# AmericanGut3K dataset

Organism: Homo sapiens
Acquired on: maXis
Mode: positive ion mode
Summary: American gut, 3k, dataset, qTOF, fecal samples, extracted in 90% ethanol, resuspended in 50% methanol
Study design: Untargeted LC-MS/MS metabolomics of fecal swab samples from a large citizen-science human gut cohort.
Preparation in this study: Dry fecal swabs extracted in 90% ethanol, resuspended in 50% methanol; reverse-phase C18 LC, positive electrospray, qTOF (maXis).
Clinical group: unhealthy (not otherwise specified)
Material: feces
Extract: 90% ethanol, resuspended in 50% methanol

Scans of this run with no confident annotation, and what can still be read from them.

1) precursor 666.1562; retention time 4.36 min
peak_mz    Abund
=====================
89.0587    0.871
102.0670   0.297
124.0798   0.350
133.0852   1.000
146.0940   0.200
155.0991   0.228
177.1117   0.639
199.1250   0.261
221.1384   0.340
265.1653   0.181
Low-mass fragments fit 89.0587 C4H9O2+.

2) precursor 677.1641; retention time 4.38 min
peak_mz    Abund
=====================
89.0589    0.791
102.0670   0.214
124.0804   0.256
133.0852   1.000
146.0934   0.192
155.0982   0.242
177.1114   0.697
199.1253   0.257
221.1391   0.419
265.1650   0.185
Low-mass fragments fit 89.0589 C4H9O2+.

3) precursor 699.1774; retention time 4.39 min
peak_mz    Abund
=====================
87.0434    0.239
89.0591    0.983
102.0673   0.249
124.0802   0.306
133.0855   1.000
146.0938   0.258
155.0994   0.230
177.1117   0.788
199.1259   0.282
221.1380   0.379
Low-mass fragments fit 89.0591 C4H9O2+, 87.0434 C4H7O2+.

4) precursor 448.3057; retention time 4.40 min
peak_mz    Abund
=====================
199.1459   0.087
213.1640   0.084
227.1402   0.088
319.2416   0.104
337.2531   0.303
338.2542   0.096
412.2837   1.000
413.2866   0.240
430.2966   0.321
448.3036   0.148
[M+H-H2O]+ of C26H43NO6; best candidate, uncertain: glycocholic acid, CC(CCC(=O)NCC(=O)O)C1CCC2C3C(O)CC4CC(O)CCC4(C)C3CC(O)C12C. Class: Steroids and steroid derivatives.
Candidates, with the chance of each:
- glycocholic acid, CC(CCC(=O)NCC(=O)O)C1CCC2C3C(O)CC4CC(O)CCC4(C)C3CC(O)C12C as [M+H-H2O]+ (0.63)
- 7-oxo-glycolithocholate, CC(CCC(=O)NCC(=O)O)C1CCC2C3C(=O)CC4CC(O)CCC4(C)C3CCC12C as [M+H]+ (0.07)
- other (0.30)
Assigned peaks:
- 412.2837 C26H38NO3+ loss of 2 H2O
- 337.2531 C24H33O+
- 319.2416 C24H31+
- 213.1640 C16H21+

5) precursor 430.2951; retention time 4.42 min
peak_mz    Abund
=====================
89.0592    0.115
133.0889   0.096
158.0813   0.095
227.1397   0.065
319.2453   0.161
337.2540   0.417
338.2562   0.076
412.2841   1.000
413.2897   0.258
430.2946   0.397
Likely glycocholic acid, CC(CCC(=O)NCC(=O)O)C1CCC2C3C(O)CC4CC(O)CCC4(C)C3CC(O)C12C (C26H43NO6, [M+H-2H2O]+).
Candidates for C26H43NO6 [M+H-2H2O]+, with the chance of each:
- glycocholic acid, CC(CCC(=O)NCC(=O)O)C1CCC2C3C(O)CC4CC(O)CCC4(C)C3CC(O)C12C (0.73)
- CC(CCC(=O)NCC(=O)O)C1CCC2C3(O)CCC4CC(O)CCC4(C)C3CC(O)C12C (0.03)
- other (0.24)
Assigned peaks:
- 430.2946 C26H40NO4+ (precursor)
- 412.2841 C26H38NO3+ loss of H2O
- 158.0813 C7H12NO3+

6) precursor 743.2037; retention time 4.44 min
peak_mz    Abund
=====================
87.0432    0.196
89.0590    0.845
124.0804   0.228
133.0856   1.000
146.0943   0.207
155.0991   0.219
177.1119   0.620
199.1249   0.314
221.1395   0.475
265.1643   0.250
Low-mass fragments fit 89.0590 C4H9O2+, 87.0432 C4H7O2+.

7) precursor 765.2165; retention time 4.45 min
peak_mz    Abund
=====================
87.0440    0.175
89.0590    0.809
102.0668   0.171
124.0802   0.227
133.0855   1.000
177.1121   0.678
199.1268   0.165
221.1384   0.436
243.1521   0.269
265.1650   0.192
Low-mass fragments fit 89.0590 C4H9O2+, 87.0440 C4H7O2+.

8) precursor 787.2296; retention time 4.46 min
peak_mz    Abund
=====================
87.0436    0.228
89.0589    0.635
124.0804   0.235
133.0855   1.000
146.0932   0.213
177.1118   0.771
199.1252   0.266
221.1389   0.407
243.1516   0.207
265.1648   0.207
Low-mass fragments fit 89.0589 C4H9O2+, 87.0436 C4H7O2+.

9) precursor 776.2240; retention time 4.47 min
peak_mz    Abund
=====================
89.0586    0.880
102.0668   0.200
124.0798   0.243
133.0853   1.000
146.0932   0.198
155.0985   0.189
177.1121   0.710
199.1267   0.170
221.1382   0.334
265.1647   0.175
Low-mass fragments fit 89.0586 C4H9O2+.

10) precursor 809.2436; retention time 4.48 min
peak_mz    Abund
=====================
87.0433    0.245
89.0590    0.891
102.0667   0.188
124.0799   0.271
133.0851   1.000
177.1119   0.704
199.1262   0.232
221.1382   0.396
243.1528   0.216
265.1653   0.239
Low-mass fragments fit 89.0590 C4H9O2+, 87.0433 C4H7O2+.

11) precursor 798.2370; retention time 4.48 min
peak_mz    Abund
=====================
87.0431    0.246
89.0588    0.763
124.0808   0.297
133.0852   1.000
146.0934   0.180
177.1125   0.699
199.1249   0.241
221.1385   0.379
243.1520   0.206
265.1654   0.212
Low-mass fragments fit 89.0588 C4H9O2+, 87.0431 C4H7O2+.

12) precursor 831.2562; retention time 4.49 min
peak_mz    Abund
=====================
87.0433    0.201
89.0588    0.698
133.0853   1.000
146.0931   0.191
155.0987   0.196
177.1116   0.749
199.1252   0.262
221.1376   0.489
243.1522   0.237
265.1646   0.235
Low-mass fragments fit 89.0588 C4H9O2+, 87.0433 C4H7O2+.

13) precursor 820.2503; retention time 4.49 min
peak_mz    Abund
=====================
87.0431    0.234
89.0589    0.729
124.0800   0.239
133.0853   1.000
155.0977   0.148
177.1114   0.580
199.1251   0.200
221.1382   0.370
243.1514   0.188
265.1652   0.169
Tentative composition C34H46NO22+. A better scan would help confirm this.
Assigned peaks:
- 265.1652 C15H23NO3+•
- 89.0589 C4H9O2+
- 87.0431 C4H7O2+

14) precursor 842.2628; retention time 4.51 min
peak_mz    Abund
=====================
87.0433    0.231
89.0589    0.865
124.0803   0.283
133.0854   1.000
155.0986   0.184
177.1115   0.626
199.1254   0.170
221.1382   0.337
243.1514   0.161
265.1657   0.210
Low-mass fragments fit 89.0589 C4H9O2+, 87.0433 C4H7O2+.

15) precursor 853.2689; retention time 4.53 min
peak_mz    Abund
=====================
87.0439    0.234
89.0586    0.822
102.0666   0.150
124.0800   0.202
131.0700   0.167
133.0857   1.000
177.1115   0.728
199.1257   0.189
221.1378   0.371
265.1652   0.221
Low-mass fragments fit 131.0700 C6H11O3+, 89.0586 C4H9O2+, 87.0439 C4H7O2+.

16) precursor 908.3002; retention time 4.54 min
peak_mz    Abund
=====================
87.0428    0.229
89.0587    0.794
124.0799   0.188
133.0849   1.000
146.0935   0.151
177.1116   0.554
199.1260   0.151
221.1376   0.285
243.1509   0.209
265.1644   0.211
Low-mass fragments fit 89.0587 C4H9O2+, 87.0428 C4H7O2+.

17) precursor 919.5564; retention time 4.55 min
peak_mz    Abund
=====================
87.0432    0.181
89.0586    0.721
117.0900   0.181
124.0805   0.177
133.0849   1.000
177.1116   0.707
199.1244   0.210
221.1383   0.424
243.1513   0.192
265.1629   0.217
Low-mass fragments fit 89.0586 C4H9O2+, 87.0432 C4H7O2+.

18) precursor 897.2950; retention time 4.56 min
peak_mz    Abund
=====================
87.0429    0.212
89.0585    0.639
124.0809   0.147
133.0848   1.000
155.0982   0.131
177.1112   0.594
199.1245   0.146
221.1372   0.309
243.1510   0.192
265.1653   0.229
Low-mass fragments fit 89.0585 C4H9O2+, 87.0429 C4H7O2+.

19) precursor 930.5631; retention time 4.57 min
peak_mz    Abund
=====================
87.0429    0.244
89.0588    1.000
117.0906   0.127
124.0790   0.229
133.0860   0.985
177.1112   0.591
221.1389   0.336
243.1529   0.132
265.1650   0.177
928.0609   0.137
Low-mass fragments fit 89.0588 C4H9O2+, 87.0429 C4H7O2+.

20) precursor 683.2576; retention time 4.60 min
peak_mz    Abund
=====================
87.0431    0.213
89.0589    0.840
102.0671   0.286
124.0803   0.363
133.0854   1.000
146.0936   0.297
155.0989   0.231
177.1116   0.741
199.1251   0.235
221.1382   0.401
Low-mass fragments fit 89.0589 C4H9O2+, 87.0431 C4H7O2+.

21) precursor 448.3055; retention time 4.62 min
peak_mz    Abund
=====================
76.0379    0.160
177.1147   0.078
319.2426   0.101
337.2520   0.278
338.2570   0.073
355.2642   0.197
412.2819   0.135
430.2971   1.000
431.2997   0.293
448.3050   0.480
Ion C26H42NO5+, likely [M+H]+ of C26H41NO5; structure open.

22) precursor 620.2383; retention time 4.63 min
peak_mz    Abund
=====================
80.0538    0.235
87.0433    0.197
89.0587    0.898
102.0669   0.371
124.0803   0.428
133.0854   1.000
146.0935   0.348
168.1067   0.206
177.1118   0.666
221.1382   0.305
Low-mass fragments fit 89.0587 C4H9O2+, 87.0433 C4H7O2+.

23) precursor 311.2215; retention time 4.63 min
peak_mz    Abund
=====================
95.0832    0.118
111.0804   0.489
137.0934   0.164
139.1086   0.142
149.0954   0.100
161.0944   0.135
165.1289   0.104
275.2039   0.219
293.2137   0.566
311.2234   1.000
Low-mass fragments fit 111.0804 C7H11O+.

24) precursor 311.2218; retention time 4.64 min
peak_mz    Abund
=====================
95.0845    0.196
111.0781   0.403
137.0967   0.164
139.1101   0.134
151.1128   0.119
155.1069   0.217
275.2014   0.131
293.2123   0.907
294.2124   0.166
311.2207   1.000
Ion C18H31O4+, likely [M+H]+ of C18H30O4; structure open.

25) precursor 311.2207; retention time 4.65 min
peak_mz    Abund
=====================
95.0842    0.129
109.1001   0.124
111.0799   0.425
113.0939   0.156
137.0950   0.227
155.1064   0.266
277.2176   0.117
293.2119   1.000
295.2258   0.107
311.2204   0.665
Ion C18H31O4+, likely [M+H]+ of C18H30O4; structure open.

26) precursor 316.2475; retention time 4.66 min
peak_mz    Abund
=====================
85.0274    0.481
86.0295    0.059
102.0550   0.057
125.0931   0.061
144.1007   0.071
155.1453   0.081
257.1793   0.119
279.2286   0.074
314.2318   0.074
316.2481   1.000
Composition C17H34NO4+; not identified further.

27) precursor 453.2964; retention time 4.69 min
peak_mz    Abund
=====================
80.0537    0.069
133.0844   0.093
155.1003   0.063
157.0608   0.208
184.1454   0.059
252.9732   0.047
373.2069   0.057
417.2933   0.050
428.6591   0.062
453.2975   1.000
Tentative composition C27H42NaO4+. This ion alone may not settle the call.

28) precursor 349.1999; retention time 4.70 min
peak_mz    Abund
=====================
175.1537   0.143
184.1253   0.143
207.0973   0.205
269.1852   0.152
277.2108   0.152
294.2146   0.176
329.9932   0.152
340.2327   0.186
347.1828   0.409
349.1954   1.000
No confident match or formula.

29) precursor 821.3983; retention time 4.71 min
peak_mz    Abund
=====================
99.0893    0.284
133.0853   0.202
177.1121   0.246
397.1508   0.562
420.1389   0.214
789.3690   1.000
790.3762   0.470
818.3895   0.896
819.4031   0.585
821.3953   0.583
Ion C43H57N4O12+, likely [M+H]+ of C43H56N4O12; structure open. Class: Naphthofurans.
Candidates, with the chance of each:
- COC1C=COC2(C)Oc3c(C)c(O)c4c(c3C2=O)C(=O)C(C=NN2CCN(C)CC2)=C(NC(=O)C(C)=CC=CC(C)C(O)C(C)C(O)C(C)C(OC(C)=O)C1C)C4=O as [M+H]+ (0.38)
- COC1C=COC2(C)Oc3c(C)c(O)c4c(O)c(c(C=NN=CN5CCCC5)c(O)c4c3C2=O)NC(=O)C(C)=CC=CC(C)C(O)C(C)C(O)C(C)C(OC(C)=O)C1C as [M+H]+ (0.04)
- COC1C=COC2(C)Oc3c(C)c(O)c4c(O)c(c(C=[N+]([O-])N5CCN(C)CC5)c(O)c4c3C2=O)NC(=O)C(C)=CC=CC(C)C(O)C(C)C(O)C(C)C(OC(C)=O)C1C as [M+H-H2O]+ (0.03)
- COC1C=COC2(C)Oc3c(C)c(O)c4c(O)c(c(C=NN5CCN(C)CC5)c(O)c4c3C2=O)NC(=O)C(C)=CC=CC(C)C(=O)C(C)C(O)C(C)C(OC(C)=O)C1C as [M+H]+ (0.03)
- other (0.52)
Assigned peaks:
- 821.3953 C43H57N4O12+ (precursor)
- 790.3762 C42H54N4O11+•
- 789.3690 C42H53N4O11+ loss of CH4O

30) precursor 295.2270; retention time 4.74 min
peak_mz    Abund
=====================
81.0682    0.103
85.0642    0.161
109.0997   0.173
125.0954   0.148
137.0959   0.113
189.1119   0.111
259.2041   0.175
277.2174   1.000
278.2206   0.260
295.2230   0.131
Composition C18H31O3+; not identified further.

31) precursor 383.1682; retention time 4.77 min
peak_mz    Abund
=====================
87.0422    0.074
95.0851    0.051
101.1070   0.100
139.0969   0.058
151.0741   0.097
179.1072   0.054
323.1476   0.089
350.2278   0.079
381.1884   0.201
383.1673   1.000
Tentative composition C17H28NaO8+. A better scan would help confirm this.

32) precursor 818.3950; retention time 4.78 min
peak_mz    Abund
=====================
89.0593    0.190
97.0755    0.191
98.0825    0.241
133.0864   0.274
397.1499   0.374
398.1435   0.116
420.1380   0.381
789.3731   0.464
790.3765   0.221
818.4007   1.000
Low-mass fragments fit 97.0755 C5H9N2+, 89.0593 C4H9O2+.

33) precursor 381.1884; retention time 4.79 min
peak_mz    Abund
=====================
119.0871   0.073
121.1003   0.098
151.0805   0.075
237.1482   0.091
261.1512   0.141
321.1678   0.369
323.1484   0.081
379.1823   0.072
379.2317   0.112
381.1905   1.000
Low-mass fragments fit 121.1003 C9H13+.

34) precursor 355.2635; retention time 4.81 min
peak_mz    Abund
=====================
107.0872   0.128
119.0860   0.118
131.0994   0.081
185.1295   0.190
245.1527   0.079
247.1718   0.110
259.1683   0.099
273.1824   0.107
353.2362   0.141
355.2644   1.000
No confident match or formula.
